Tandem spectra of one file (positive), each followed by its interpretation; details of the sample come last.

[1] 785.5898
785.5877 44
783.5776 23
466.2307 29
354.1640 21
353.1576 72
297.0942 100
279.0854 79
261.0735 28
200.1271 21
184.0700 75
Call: Ion formula probably C44H83NO8P+. What was isolated is the M+1 isotope of that ion. Observed at 748 s.

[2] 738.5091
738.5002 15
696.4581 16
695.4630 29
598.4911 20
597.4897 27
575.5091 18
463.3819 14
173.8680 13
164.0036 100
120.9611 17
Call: Losses from the precursor: C3H6 to 696.4581, C2H8NO4P to 597.4897. Observed at 760 s.

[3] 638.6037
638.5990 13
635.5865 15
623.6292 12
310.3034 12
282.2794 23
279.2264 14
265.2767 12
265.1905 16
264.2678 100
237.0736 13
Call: A weak lead: Cer 40:1;O3, C40H79NO4, [M+H]+. Estimated probability 0.57. Observed at 783 s.

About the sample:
Source given for the study: Homo sapiens
Mass spectrometer: maXis
Preparation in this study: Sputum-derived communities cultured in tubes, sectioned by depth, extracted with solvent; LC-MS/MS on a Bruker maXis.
Sample metadata: treatment: tobramycin; material: sputum culture section
Title: 3D WinCF Tubes
MassIVE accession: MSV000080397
